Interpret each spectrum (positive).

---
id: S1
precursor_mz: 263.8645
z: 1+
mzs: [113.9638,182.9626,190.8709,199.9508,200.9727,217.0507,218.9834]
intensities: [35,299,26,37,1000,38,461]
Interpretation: Reads as inorganic or metal-containing ion. (p = 0.65). Retention time: 0.9 min.

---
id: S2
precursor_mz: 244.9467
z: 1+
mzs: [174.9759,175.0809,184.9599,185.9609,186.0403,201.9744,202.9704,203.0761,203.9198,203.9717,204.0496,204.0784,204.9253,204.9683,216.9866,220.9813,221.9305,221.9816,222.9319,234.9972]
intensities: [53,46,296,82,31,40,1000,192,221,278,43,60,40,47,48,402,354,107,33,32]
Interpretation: Reads as inorganic or metal-containing ion. (p = 0.80). Retention time: 0.9 min.

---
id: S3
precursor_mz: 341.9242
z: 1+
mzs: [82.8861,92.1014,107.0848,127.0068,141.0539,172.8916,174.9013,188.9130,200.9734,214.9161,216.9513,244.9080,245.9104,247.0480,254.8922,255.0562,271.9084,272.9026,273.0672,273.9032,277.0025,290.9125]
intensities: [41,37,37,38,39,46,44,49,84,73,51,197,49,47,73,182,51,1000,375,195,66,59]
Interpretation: Reads as inorganic or metal-containing ion. (p = 0.80). Retention time: 0.9 min.

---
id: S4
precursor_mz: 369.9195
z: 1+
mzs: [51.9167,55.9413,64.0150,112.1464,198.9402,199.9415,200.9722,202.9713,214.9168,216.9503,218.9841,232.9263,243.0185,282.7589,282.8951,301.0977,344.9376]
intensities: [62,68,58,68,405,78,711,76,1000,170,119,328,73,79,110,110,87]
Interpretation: Reads as inorganic or metal-containing ion. (p = 0.80). Retention time: 0.9 min.

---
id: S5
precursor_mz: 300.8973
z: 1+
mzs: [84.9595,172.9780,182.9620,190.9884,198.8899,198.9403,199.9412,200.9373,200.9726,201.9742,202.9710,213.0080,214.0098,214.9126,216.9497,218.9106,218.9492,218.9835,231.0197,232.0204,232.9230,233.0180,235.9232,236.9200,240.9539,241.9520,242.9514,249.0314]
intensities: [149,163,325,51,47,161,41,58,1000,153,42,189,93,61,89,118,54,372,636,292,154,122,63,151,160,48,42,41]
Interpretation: Reads as inorganic or metal-containing ion. (p = 0.80). Retention time: 1.0 min.

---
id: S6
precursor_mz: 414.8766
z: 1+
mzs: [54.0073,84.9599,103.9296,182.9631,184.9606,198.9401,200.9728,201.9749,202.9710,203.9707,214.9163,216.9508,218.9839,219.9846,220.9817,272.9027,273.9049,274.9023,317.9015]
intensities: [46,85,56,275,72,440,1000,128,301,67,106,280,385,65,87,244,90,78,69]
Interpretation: Reads as inorganic or metal-containing ion. (p = 0.80). Retention time: 1.0 min.

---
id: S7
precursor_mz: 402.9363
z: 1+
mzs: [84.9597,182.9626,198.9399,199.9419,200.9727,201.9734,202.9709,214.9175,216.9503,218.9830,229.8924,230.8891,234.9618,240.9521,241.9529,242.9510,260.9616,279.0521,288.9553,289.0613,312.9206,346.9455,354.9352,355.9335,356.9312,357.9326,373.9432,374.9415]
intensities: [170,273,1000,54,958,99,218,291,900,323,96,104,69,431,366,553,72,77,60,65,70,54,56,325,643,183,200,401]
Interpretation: Reads as inorganic or metal-containing ion. (p = 0.80). Retention time: 1.0 min.

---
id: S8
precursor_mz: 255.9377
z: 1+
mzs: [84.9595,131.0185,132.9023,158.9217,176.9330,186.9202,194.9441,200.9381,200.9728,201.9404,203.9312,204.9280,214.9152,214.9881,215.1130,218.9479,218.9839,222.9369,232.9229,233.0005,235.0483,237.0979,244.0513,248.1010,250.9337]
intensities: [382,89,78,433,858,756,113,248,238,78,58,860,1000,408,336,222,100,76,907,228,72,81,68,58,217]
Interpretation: Reads as inorganic or metal-containing ion. (p = 0.80). Retention time: 1.0 min.

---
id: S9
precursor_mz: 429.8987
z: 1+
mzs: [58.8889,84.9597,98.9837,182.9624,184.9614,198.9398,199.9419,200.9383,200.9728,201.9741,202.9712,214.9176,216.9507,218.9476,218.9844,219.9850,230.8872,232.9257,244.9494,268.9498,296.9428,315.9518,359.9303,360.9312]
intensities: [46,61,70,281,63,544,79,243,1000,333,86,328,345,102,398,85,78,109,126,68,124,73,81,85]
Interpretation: Reads as inorganic or metal-containing ion. (p = 0.80). Retention time: 1.1 min.

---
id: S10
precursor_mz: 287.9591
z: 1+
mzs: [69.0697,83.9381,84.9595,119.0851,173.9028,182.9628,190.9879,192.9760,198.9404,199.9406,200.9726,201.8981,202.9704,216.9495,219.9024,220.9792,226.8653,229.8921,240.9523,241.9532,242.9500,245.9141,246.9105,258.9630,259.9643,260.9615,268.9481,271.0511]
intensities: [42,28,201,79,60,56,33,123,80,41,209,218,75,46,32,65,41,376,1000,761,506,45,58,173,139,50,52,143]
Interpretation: Reads as inorganic or metal-containing ion. (p = 0.65). Retention time: 1.1 min.

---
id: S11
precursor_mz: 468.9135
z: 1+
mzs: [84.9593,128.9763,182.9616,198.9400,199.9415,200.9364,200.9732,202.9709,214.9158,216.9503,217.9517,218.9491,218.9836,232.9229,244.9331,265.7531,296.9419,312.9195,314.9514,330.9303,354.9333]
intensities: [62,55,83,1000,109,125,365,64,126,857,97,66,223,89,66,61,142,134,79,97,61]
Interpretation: Reads as inorganic or metal-containing ion. (p = 0.80). Retention time: 1.2 min.

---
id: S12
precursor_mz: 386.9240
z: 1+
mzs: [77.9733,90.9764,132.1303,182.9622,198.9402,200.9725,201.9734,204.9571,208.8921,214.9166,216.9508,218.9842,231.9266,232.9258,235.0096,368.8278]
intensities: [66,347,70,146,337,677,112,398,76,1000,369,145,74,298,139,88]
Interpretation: Reads as inorganic or metal-containing ion. (p = 0.80). Retention time: 1.2 min.

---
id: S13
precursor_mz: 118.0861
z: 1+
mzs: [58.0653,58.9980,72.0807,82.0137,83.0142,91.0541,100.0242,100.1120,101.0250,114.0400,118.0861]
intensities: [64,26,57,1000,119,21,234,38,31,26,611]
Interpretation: Ion formula C5H12NO2+; adduct and structure open. Much of the strong signal is not assigned to this ion. Retention time: 1.2 min.

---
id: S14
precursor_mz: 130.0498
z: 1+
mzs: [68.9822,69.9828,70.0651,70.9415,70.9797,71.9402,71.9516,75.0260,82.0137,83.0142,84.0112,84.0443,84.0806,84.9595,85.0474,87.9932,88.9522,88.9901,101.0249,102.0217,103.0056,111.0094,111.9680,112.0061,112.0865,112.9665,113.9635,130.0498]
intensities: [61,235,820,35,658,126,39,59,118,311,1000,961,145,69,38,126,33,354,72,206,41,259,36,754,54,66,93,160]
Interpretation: C5H8NO3+; most likely C5H7NO3 as [M+H]+. No structure assigned. Much of the strong signal is not assigned to this ion. Retention time: 1.2 min.

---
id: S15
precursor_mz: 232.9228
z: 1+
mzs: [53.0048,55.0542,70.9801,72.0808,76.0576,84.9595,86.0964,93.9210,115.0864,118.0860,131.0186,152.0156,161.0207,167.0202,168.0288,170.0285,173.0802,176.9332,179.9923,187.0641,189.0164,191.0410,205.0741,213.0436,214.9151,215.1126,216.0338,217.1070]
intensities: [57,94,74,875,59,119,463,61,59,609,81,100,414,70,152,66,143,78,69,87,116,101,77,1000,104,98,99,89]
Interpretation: Unknown. Retention time: 1.2 min.

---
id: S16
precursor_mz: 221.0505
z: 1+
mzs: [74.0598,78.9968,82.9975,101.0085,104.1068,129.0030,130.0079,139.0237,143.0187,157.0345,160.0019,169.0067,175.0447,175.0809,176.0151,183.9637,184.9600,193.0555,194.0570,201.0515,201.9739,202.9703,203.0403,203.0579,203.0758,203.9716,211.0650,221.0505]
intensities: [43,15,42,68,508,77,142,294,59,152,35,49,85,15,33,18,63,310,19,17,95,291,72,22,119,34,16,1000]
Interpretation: Losses from the precursor: H2O to 203.0403, CO to 193.0555, CH2O2 to 175.0447, CH2O2 + H2O to 157.0345. Retention time: 1.3 min.

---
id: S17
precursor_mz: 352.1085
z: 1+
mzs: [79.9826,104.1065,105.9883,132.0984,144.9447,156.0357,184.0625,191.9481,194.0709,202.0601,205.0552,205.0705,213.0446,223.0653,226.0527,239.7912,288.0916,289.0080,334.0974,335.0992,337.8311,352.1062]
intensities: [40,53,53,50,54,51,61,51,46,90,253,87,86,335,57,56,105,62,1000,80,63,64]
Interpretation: Losses from the precursor: H2O to 334.0974, CH2O2 + H2O to 288.0916, C5H7NO3 to 223.0653. Low-mass fragments fit 104.1065 C5H14NO+. Retention time: 1.3 min.

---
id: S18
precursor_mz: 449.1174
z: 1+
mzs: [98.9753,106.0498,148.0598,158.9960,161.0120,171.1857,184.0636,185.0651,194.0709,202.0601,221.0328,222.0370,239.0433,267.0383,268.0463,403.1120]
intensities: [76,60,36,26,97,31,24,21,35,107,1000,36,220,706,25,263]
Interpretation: Losses from the precursor: CH2O2 to 403.1120. Low-mass fragments fit 106.0498 C3H8NO3+. Retention time: 1.3 min.

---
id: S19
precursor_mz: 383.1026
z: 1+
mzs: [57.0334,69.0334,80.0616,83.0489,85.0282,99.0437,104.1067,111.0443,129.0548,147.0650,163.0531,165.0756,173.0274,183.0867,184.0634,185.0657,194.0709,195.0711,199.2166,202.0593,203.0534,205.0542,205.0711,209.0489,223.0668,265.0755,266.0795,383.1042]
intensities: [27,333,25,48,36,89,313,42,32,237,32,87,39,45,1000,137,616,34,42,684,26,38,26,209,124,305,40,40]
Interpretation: Low-mass fragments fit 104.1067 C5H14NO+, 69.0334 C4H5O+. Commonly read as 104.1067 (choline), though other structures fit. Retention time: 1.4 min.

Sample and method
Organisms in the study include: Aspergillaceae sp., Meruliaceae sp.
Mass spectrometer: Q Exactive Plus
Extract: ethanol swab extract
Method: reverse phase LC-MS/MS, Q Exactive Plus
Material: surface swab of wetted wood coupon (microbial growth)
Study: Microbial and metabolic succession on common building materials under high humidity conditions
